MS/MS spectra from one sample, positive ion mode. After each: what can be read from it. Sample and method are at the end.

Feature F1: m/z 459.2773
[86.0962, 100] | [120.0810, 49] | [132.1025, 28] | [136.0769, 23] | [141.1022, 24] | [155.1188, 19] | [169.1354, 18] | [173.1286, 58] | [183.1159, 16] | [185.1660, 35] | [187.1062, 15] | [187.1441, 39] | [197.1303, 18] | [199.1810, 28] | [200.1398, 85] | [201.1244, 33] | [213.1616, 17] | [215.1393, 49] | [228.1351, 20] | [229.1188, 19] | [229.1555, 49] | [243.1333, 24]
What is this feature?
By mass alone: 173.1286 C8H17N2O2+, 141.1022 C7H13N2O+, 132.1025 C6H14NO2+, 120.0810 C8H10N+, 86.0962 C5H12N+. Often a marker: 120.0810 (phenylalanine immonium), 86.0962 (leucine or isoleucine immonium); isomers are possible. No formula scored well. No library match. Retention time: 4.1 min.

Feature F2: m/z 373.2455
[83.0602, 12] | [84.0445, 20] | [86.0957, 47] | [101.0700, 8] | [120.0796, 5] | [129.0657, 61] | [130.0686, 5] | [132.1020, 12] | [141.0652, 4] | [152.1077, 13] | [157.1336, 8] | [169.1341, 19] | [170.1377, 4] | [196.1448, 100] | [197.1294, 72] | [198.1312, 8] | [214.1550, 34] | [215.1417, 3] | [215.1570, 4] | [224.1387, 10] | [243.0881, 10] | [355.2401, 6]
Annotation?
Fragment formulas: 197.1294 C10H17N2O2+, 196.1448 C10H18N3O+, 129.0657 C5H9N2O2+, 86.0957 C5H12N+. Tentatively Gln-Leu-Ile, CCC(C)C(NC(=O)C(CC(C)C)NC(=O)C(N)CCC(N)=O)C(=O)O or a related isomer (C17H32N4O5, [M+H]+). Estimated probability 0.52. Retention time: 3.9 min.
Chance of each structure for C17H32N4O5 [M+H]+: Gln-Ile-Leu, CCC(C)C(NC(=O)C(N)CCC(N)=O)C(=O)NC(CC(C)C)C(=O)O, p=0.13; Gln-Leu-Leu, CC(C)CC(NC(=O)C(CC(C)C)NC(=O)C(N)CCC(N)=O)C(=O)O, p=0.12; Gln-Leu-Ile, CCC(C)C(NC(=O)C(CC(C)C)NC(=O)C(N)CCC(N)=O)C(=O)O, p=0.08; Gln-Ile-Ile, CCC(C)C(NC(=O)C(NC(=O)C(N)CCC(N)=O)C(C)CC)C(=O)O, p=0.06; none of these, p=0.61

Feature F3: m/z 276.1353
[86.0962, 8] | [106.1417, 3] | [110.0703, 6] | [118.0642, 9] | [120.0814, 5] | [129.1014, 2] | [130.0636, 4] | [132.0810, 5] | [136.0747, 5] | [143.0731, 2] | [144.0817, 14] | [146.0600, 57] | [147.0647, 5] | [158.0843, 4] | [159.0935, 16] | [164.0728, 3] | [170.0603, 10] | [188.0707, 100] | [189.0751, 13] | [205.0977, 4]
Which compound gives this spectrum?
Main product ions: 188.0707 C11H10NO2+, 170.0603 C11H8NO+, 146.0600 C9H8NO+, 144.0817 C10H10N+. Likely Alanyl-tryptophan, CC(N)C(=O)NC(Cc1c[nH]c2ccccc12)C(=O)O or a close isomer (C14H17N3O3, [M+H]+). Likely class: Carboxylic acids and derivatives. Estimated probability 0.71. Retention time: 3.7 min.
Chance of each structure for C14H17N3O3 [M+H]+: Alanyl-tryptophan, CC(N)C(=O)NC(Cc1c[nH]c2ccccc12)C(=O)O, p=0.71; none of these, p=0.29

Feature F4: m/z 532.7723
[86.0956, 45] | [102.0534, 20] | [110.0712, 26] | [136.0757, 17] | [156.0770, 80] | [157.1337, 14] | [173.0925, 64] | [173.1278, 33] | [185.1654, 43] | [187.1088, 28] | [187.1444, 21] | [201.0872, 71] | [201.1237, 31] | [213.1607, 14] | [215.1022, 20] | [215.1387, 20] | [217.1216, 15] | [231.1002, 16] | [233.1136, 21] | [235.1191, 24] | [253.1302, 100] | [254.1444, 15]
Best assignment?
By mass alone: 157.1337 C8H17N2O+, 110.0712 C5H8N3+, 86.0956 C5H12N+. Often a marker: 110.0712 (histidine immonium), 86.0956 (leucine or isoleucine immonium); isomers are possible. No formula scored well. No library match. Retention time: 3.6 min.

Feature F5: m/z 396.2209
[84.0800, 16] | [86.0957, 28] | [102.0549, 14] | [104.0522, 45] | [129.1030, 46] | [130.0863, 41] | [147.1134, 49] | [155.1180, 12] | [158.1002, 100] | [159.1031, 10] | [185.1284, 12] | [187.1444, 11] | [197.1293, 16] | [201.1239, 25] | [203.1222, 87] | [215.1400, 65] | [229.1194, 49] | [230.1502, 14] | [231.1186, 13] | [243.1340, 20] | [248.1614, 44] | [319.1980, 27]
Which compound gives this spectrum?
By mass alone: 155.1180 C8H15N2O+, 130.0863 C6H12NO2+, 129.1030 C6H13N2O+, 102.0549 C4H8NO2+, 86.0957 C5H12N+, 84.0800 C5H10N+. Often a marker: 86.0957 (leucine or isoleucine immonium), 84.0800 (lysine or pipecolate immonium); isomers are possible. No formula scored well. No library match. Retention time: 3.7 min.

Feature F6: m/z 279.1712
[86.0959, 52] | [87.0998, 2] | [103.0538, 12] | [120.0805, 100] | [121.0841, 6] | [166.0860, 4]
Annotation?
Fragments: 120.0805 C8H10N+, 103.0538 C8H7+, 86.0959 C5H12N+. Tentatively H-Phe-Leu-OH, CC(C)CC(NC(=O)C(N)Cc1ccccc1)C(=O)O or a related isomer (C15H22N2O3, [M+H]+). Likely class: Carboxylic acids and derivatives. Estimated probability 0.54. Retention time: 4.0 min.

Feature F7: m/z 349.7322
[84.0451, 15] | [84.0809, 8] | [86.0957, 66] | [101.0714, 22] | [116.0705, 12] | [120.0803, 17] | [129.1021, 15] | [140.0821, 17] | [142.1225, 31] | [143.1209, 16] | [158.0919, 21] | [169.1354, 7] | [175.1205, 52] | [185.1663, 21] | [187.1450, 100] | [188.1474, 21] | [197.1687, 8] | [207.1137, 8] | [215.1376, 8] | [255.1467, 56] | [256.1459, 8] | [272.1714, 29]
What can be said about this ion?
By mass alone: 120.0803 C8H10N+, 116.0705 C5H10NO2+, 101.0714 C4H9N2O+, 86.0957 C5H12N+, 84.0809 C5H10N+, 84.0451 C4H6NO+. Often a marker: 120.0803 (phenylalanine immonium), 86.0957 (leucine or isoleucine immonium), 84.0451 (glutamate or glutamine fragment); isomers are possible. No formula scored well. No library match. Retention time: 3.9 min.

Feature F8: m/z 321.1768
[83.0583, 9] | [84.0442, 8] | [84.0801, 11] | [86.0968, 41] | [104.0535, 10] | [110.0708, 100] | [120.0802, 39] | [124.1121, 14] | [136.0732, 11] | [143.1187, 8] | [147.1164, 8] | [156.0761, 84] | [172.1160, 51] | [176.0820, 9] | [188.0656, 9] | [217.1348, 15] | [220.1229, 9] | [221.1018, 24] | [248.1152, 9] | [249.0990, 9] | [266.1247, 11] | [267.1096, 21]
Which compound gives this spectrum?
By mass alone: 156.0761 C6H10N3O2+, 147.1164 C11H15+, 124.1121 C8H14N+, 120.0802 C8H10N+, 110.0708 C5H8N3+, 86.0968 C5H12N+, 84.0801 C5H10N+, 84.0442 C4H6NO+. Often a marker: 120.0802 (phenylalanine immonium), 110.0708 (histidine immonium), 86.0968 (leucine or isoleucine immonium); isomers are possible. No formula scored well. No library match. Retention time: 3.6 min.

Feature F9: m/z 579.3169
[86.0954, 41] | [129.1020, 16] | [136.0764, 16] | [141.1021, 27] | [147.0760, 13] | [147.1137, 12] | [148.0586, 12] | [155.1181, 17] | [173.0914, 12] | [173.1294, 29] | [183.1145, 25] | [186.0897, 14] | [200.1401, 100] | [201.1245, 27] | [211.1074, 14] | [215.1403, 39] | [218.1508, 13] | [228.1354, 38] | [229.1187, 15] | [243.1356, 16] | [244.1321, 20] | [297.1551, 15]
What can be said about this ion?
By mass alone: 173.0914 C7H13N2O3+, 155.1181 C8H15N2O+, 147.0760 C5H11N2O3+, 136.0764 C8H10NO+. Often a marker: 136.0764 (tyrosine immonium); isomers are possible. No formula scored well. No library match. Retention time: 3.7 min.

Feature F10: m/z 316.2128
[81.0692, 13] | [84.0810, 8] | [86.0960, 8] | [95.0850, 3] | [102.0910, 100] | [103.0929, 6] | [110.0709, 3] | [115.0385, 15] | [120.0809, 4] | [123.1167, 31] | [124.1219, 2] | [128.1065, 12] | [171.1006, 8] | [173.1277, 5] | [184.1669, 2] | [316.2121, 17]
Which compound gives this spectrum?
Fragment formulas: 123.1167 C9H15+, 115.0385 C5H7O3+, 102.0910 C5H12NO+. C16H30NO5+; most likely C16H29NO5 as [M+H]+. No structure assigned. Likely class: Fatty Acyls. Estimated probability 0.89. Retention time: 3.8 min.
Chance of each structure for C16H29NO5 [M+H]+: COC(=O)CCC(=O)OCCN1C(C)(C)CC(O)CC1(C)C, p=0.11; CC1(C)CC(OC(=O)CCCC(=O)O)CC(C)(C)N1CCO (in silico), p=0.03; COC(=O)CCC(=O)OC1CC(C)(C)N(CCO)C(C)(C)C1 (in silico), p=0.03; none of these, p=0.83

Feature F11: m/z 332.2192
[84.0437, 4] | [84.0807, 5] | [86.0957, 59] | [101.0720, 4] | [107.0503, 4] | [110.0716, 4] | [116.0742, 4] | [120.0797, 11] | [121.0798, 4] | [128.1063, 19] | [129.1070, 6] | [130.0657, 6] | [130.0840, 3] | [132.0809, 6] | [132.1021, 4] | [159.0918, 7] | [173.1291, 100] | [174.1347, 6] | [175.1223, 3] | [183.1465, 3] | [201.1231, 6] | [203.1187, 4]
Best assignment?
Peaks explained: 201.1231 C9H17N2O3+, 173.1291 C8H17N2O2+, 159.0918 C10H11N2+, 132.0809 C9H10N+, 128.1063 C7H14NO+, 86.0957 C5H12N+. Tentatively Ser-Ile-Leu, CCC(C)C(NC(=O)C(N)CO)C(=O)NC(CC(C)C)C(=O)O or a related isomer (C15H29N3O5, [M+H]+). Likely class: Carboxylic acids and derivatives. Estimated probability 0.51. Retention time: 4.0 min.
Chance of each structure for C15H29N3O5 [M+H]+: Ser-Ile-Ile, CCC(C)C(NC(=O)C(NC(=O)C(N)CO)C(C)CC)C(=O)O, p=0.16; Ser-Ile-Leu, CCC(C)C(NC(=O)C(N)CO)C(=O)NC(CC(C)C)C(=O)O, p=0.10; Ser-Leu-Leu, CC(C)CC(NC(=O)C(CC(C)C)NC(=O)C(N)CO)C(=O)O, p=0.04; Ser-Leu-Ile, CCC(C)C(NC(=O)C(CC(C)C)NC(=O)C(N)CO)C(=O)O, p=0.04; none of these, p=0.66

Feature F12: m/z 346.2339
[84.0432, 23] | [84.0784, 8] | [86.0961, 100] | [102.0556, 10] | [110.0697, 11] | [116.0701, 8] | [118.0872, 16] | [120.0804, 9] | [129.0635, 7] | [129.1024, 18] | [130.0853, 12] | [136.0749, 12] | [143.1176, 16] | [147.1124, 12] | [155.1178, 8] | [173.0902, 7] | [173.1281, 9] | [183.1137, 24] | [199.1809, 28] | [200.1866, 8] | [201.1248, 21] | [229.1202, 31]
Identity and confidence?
C16H32N3O5+; most likely C16H31N3O5 as [M+H]+. No structure assigned. Likely class: Polypeptides. This scan alone may not settle the call. Estimated probability 0.90. Retention time: 3.5 min.

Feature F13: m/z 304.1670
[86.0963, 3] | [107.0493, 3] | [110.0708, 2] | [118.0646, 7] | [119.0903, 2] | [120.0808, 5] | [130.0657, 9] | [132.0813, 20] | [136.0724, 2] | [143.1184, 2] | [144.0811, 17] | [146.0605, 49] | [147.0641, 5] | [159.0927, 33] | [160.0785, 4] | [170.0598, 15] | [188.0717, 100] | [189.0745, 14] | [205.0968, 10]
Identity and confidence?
Fragment formulas: 146.0605 C9H8NO+, 132.0813 C9H10N+. The ion is C16H22N3O3+. Retention time: 3.9 min.

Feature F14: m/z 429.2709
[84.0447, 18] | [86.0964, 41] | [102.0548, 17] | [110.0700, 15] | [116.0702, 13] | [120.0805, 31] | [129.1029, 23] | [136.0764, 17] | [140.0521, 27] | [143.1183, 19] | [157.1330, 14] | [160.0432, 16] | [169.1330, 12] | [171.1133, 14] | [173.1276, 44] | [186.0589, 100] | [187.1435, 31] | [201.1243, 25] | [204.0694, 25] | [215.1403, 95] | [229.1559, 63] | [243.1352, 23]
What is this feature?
The ion is C20H37N4O6+. This scan alone may not settle the call. Estimated probability 0.97. Retention time: 3.9 min.

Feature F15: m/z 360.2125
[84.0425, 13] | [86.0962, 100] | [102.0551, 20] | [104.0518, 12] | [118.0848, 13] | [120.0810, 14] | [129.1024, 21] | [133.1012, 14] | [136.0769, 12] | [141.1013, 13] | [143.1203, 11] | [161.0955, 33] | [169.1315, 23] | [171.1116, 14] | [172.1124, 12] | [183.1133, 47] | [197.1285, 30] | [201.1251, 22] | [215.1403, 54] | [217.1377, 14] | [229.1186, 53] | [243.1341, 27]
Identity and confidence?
Assigned ions: 243.1341 C11H19N2O4+, 229.1186 C10H17N2O4+, 197.1285 C10H17N2O2+, 183.1133 C9H15N2O2+, 161.0955 C11H13O+, 86.0962 C5H12N+. C16H30N3O6+; most likely C16H29N3O6 as [M+H]+. No structure assigned. Estimated probability 0.85. Retention time: 3.8 min.

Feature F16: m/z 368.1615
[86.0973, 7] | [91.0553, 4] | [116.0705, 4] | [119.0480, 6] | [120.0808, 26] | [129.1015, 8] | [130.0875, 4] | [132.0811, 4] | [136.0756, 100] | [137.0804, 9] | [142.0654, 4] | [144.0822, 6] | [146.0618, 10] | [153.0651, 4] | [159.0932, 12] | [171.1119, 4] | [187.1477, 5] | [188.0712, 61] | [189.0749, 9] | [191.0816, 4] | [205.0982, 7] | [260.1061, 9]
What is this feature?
Assigned ions: 188.0712 C11H10NO2+, 136.0756 C8H10NO+. Likely YW dipeptide, NC(Cc1ccc(O)cc1)C(=O)NC(Cc1c[nH]c2ccccc12)C(=O)O or a close isomer (C20H21N3O4, [M+H]+). Likely class: Carboxylic acids and derivatives. Estimated probability 0.72. Retention time: 4.0 min.
Chance of each structure for C20H21N3O4 [M+H]+: YW dipeptide, NC(Cc1ccc(O)cc1)C(=O)NC(Cc1c[nH]c2ccccc12)C(=O)O, p=0.72; none of these, p=0.28

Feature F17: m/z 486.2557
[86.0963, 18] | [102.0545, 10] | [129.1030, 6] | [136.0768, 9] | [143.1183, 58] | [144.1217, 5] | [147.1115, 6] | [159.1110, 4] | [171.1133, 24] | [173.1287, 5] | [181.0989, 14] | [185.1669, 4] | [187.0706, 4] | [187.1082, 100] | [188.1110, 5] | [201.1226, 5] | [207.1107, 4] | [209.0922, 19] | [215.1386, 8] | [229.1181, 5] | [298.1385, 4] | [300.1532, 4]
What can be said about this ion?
By mass alone: 143.1183 C7H15N2O+, 129.1030 C6H13N2O+, 102.0545 C4H8NO2+, 86.0963 C5H12N+. Often a marker: 86.0963 (leucine or isoleucine immonium); isomers are possible. No formula scored well. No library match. Retention time: 3.5 min.

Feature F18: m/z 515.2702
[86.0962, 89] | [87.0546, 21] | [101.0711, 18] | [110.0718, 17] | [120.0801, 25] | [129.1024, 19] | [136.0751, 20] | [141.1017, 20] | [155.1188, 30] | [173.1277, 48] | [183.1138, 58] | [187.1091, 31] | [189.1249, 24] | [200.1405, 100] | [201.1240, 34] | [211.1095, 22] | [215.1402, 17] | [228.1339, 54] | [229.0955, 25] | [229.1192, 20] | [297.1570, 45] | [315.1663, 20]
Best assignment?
By mass alone: 129.1024 C6H13N2O+, 120.0801 C8H10N+, 101.0711 C4H9N2O+, 87.0546 C3H7N2O+, 86.0962 C5H12N+. Often a marker: 120.0801 (phenylalanine immonium), 86.0962 (leucine or isoleucine immonium); isomers are possible. No formula scored well. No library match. Retention time: 3.8 min.

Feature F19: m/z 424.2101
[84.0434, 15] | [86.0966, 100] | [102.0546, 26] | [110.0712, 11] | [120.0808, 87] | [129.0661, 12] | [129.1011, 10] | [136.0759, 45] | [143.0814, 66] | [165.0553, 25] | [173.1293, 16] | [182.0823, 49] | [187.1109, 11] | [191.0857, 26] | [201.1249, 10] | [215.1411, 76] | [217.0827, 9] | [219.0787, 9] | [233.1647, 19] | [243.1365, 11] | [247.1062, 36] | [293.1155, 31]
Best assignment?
C20H30N3O7+; most likely C20H29N3O7 as [M+H]+. No structure assigned. This scan alone may not settle the call. Estimated probability 0.83. Retention time: 3.7 min.

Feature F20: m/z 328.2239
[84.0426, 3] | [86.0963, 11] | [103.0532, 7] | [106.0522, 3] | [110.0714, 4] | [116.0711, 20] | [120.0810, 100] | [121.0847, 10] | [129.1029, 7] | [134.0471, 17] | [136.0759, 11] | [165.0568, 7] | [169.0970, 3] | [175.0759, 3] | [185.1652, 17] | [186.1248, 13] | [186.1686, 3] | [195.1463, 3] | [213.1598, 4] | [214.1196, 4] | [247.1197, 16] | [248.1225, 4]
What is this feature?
C16H30N3O4+; most likely C16H29N3O4 as [M+H]+. No structure assigned. This scan alone may not settle the call. Estimated probability 0.92. Retention time: 3.7 min.

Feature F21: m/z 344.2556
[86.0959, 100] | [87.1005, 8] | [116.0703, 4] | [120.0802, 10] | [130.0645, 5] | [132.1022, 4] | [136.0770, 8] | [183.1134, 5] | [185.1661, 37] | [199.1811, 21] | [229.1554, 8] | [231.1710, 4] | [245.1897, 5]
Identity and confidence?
Tentatively Leu-Val-Ile, CCC(C)C(NC(=O)C(NC(=O)C(N)CC(C)C)C(C)C)C(=O)O or a related isomer (C17H33N3O4, [M+H]+). Estimated probability 0.51. Retention time: 4.1 min.

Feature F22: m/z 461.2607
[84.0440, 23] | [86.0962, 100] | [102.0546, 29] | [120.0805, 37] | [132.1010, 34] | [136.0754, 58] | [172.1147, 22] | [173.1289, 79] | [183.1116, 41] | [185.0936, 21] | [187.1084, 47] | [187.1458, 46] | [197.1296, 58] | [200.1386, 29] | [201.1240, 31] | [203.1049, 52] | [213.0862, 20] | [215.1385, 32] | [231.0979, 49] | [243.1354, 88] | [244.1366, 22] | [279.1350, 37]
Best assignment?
C20H37N4O8+; most likely C20H36N4O8 as [M+H]+. No structure assigned. This scan alone may not settle the call. Estimated probability 0.83. Retention time: 3.7 min.
Chance of each structure for C20H36N4O8 [M+H]+: CC(C)CC(NC(=O)C(CCC(=O)O)NC(=O)C(NC(=O)C(N)C(C)C)C(C)O)C(=O)O (in silico), p=0.07; CCC(C)C(NC(=O)C(CCC(=O)O)NC(=O)C(NC(=O)C(N)C(C)C)C(C)O)C(=O)O (in silico), p=0.05; none of these, p=0.88

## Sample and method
Sample origin: Kyphosus hawaiiensis
Acquired on: maXis
Preparation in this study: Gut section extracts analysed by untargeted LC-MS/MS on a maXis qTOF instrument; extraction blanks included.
Run details: material: hindgut; treatment: Sargassum diet; setting: farmed
Data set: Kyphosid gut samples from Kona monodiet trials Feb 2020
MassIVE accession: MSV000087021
